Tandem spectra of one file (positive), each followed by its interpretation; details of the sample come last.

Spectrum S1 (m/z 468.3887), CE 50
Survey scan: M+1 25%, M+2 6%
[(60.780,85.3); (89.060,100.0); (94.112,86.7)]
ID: Tentative composition C24H54NO7+. A better scan would help confirm this. Much of the strong signal is not assigned to this ion. Observed at 18.5 min.

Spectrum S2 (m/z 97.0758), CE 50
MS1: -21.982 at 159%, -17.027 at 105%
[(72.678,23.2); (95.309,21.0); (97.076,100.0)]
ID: Tentative composition C5H9N2+. May be an in-source fragment. Observed at 18.5 min.

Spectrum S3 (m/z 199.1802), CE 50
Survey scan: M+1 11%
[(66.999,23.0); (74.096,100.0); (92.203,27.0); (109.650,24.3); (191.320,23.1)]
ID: The ion is C11H23N2O+. A better scan would help confirm this. Observed at 18.6 min.
Peaks: 74.096 C4H12N+ (loss of C7H11NO)

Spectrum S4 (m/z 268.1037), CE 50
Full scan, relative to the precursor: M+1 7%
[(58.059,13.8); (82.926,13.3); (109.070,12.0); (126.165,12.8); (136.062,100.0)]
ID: Tentative composition C10H14N5O4+. Observed at 18.6 min.
Chance of each structure for C10H13N5O4 [M+H]+: 2-(hydroxymethyl)-5-(2-imino-1H-purin-9-yl)oxolane-3,4-diol, N=c1nc2c(c[nH]1)ncn2C1OC(CO)C(O)C1O, p=0.15; something else, p=0.85
Peaks: 136.062 C5H6N5+ (loss of C5H8O4)

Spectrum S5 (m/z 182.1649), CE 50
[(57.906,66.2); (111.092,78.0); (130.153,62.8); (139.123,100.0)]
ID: Ion C10H20N3+, likely [M+H]+ of C10H19N3; structure open. The spectrum may be mixed. Observed at 18.6 min.
Chance of each structure for C10H19N3 [M+H]+: 5,7-dimethyl-1,3-diazatricyclo[3.3.1.13,7]decan-6-amine, CC12CN3CN(C1)CC(C)(C3)C2N, p=0.07; N'-[(ethenylamino)methyl]-N-ethyl-2-methylbut-2-enimidamide, C=CNCN=C(NCC)C(C)=CC, p=0.03; something else, p=0.90
Peaks: 139.123 C8H15N2+ (loss of C2H5N); 111.092 C6H11N2+ (loss of C4H9N)

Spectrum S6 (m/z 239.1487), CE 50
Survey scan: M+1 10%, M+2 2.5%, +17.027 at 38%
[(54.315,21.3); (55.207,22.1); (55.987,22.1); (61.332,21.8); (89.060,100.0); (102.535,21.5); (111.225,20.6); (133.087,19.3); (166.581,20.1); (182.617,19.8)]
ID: Tentatively pentaethylene glycol, OCCOCCOCCOCCOCCO (C10H22O6, [M+H]+). Much of the strong signal is not assigned to this ion. Observed at 18.6 min.

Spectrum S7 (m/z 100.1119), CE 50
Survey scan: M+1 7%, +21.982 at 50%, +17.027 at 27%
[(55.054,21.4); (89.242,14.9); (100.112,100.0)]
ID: The ion is C6H14N+. A better scan would help confirm this. Observed at 18.6 min.
Peaks: 100.112 C6H14N+ precursor; 55.054 C4H7+ (loss of C2H7N)

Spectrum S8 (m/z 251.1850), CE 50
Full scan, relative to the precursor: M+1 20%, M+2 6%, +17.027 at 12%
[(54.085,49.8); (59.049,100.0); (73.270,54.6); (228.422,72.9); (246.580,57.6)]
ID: The ion is C12H27O5+. A better scan would help confirm this. Much of the strong signal is not assigned to this ion. Observed at 18.6 min.

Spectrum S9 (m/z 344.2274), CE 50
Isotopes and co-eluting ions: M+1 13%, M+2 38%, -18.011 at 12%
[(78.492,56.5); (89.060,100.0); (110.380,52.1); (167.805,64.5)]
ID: Tentative composition C14H34NO8+. A better scan would help confirm this. Much of the strong signal is not assigned to this ion. Observed at 18.6 min.

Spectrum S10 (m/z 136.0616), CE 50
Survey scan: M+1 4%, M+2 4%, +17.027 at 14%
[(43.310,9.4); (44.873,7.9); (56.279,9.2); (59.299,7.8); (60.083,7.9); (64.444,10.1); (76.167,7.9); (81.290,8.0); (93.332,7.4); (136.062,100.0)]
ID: The ion is C5H6N5+. A better scan would help confirm this. Observed at 18.6 min.

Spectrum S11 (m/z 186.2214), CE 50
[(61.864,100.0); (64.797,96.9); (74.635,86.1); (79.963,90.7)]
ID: Tentative composition C12H28N+. A better scan would help confirm this. Much of the strong signal is not assigned to this ion. The spectrum may be mixed. Observed at 18.6 min.

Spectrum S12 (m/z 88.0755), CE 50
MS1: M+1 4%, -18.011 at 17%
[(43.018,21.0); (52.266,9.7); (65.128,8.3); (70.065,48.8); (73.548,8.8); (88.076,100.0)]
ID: Ion C4H10NO+, likely [M+H]+ of C4H9NO; structure open. Observed at 18.6 min.
Chance of each structure for C4H9NO [M+H]+: Dimethylacetamide, CC(=O)N(C)C, p=0.12; 3-aminobutan-2-one, CC(=O)C(C)N, p=0.07; pyrrolidin-3-ol, OC1CCNC1, p=0.04; 2-(1-Aziridinyl)ethanol, OCCN1CC1, p=0.03; something else, p=0.74
Peaks: 88.076 C4H10NO+ precursor; 70.065 C4H8N+ (loss of H2O); 43.018 C2H3O+ (loss of C2H7N)

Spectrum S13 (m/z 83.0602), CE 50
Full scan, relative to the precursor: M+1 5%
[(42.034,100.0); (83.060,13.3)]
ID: The ion is C4H7N2+. A better scan would help confirm this. Observed at 18.6 min.
Peaks: 83.060 C4H7N2+ precursor; 42.034 C2H4N+ (loss of C2H3N)

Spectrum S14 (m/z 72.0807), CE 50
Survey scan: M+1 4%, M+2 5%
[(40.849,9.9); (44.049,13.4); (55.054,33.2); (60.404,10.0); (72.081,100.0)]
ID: Ion C4H10N+, likely [M+H]+ of C4H9N; structure open. Observed at 18.6 min.
Chance of each structure: Pyrrolidine, C1CCNC1 as [M+H]+, p=0.22; 1-aminobutan-2-ol, CCC(O)CN as [M+H-H2O]+, p=0.03; something else, p=0.75
Peaks: 72.081 C4H10N+ precursor; 55.054 C4H7+ (loss of NH3); 44.049 C2H6N+ (loss of C2H4)

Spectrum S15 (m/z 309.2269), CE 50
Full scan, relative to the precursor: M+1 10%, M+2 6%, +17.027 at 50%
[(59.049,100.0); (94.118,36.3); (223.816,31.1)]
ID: Tentative composition C15H33O6+. Observed at 18.6 min.
Chance of each structure for C15H32O6 [M+H]+: PPG (5), CC(O)COC(C)COC(C)COC(C)COC(C)CO, p=0.42; something else, p=0.58
Peaks: 59.049 C3H7O+

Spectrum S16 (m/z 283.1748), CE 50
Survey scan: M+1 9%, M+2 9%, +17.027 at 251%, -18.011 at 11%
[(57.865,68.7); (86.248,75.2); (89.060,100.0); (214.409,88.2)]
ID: The ion is C12H27O7+. A better scan would help confirm this. Much of the strong signal is not assigned to this ion. Observed at 18.6 min.

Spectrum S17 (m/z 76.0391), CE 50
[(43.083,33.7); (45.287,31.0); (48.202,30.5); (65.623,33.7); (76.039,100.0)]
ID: Tentative composition C2H6NO2+. A better scan would help confirm this. Much of the strong signal is not assigned to this ion. Observed at 18.6 min.

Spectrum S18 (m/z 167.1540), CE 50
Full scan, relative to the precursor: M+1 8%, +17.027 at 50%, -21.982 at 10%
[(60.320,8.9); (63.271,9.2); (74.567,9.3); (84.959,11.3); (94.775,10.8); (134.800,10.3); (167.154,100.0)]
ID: The ion is C10H19N2+. A better scan would help confirm this. Observed at 18.6 min.

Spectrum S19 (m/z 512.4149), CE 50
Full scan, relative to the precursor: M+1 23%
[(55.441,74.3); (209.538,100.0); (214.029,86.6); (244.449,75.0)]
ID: Tentative composition C26H58NO8+. A better scan would help confirm this. Much of the strong signal is not assigned to this ion. Observed at 18.6 min.

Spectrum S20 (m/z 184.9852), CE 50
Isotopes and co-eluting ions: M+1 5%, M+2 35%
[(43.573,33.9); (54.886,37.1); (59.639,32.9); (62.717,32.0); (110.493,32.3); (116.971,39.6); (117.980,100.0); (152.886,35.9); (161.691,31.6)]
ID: Likely inorganic or metal-containing ion. A better scan would help confirm this. Observed at 18.6 min.

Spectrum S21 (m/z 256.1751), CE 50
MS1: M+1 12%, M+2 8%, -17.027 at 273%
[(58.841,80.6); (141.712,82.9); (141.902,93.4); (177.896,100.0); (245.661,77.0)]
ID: The ion is C10H26NO6+. Another ion of the same compound would help confirm this. Much of the strong signal is not assigned to this ion. Observed at 18.6 min.

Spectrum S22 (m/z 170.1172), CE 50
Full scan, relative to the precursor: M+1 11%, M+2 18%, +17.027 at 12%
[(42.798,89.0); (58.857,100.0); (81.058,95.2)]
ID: Tentative composition C9H16NO2+. A better scan would help confirm this. Observed at 18.6 min.

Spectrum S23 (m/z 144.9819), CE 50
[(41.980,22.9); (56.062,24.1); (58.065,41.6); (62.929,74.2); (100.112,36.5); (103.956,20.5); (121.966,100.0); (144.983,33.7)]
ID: Likely inorganic or metal-containing ion. A better scan would help confirm this. The spectrum may be mixed. Observed at 18.6 min.

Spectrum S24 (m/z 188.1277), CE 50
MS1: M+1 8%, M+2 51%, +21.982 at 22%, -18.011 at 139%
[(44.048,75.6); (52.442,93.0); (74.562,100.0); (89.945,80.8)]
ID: Tentative composition C9H18NO3+. A better scan would help confirm this. Much of the strong signal is not assigned to this ion. Observed at 18.6 min.

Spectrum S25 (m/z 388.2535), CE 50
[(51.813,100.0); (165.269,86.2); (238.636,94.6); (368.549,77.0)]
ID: Tentative composition C16H38NO9+. A better scan would help confirm this. Much of the strong signal is not assigned to this ion. The spectrum may be mixed. Observed at 18.6 min.

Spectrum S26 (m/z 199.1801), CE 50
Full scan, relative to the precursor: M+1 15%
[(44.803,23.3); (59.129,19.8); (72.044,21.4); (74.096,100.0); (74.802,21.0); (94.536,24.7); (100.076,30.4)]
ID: Ion C11H23N2O+, likely [M+H]+ of C11H22N2O; structure open. Likely class: Organic carbonic acids and derivatives. Observed at 18.6 min.
Chance of each structure for C11H22N2O [M+H]+: 3-cyclohexyl-1,1-diethylurea, CCN(CC)C(=O)NC1CCCCC1, p=0.20; something else, p=0.80
Peaks: 100.076 C5H10NO+ (loss of C6H13N); 74.096 C4H12N+ (loss of C7H11NO); 72.044 C3H6NO+ (loss of C8H17N)

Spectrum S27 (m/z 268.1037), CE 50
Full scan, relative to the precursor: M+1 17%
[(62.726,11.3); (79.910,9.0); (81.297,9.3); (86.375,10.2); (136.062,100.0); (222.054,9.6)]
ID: The ion is C10H14N5O4+. Observed at 18.6 min.
Chance of each structure for C10H13N5O4 [M+H]+: 2-(hydroxymethyl)-5-(2-imino-1H-purin-9-yl)oxolane-3,4-diol, N=c1nc2c(c[nH]1)ncn2C1OC(CO)C(O)C1O, p=0.16; Adenosine, Nc1ncnc2c1ncn2C1OC(CO)C(O)C1O, p=0.05; 2-(6-aminopurin-9-yl)oxane-3,4,5-triol, Nc1ncnc2c1ncn2C1OCC(O)C(O)C1O, p=0.05; something else, p=0.74
Peaks: 136.062 C5H6N5+ (loss of C5H8O4)

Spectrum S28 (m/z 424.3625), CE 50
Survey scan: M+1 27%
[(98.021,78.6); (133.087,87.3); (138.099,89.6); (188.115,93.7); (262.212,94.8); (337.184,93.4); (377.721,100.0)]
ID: Tentative composition C22H50NO6+. A better scan would help confirm this. Much of the strong signal is not assigned to this ion. Observed at 18.6 min.

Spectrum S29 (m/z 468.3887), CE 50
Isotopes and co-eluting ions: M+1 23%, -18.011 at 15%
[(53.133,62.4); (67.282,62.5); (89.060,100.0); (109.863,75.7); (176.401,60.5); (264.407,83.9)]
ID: Tentative composition C24H54NO7+. A better scan would help confirm this. Much of the strong signal is not assigned to this ion. Observed at 18.6 min.

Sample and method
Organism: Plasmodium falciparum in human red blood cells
Mass spectrometer: Thermo Orbitrap Exploris 240
Strain: PfD7-GFP
Time: 8 h
Material: red blood cells
Health: infected
Treatment: vehicle (DMSO)
Sample: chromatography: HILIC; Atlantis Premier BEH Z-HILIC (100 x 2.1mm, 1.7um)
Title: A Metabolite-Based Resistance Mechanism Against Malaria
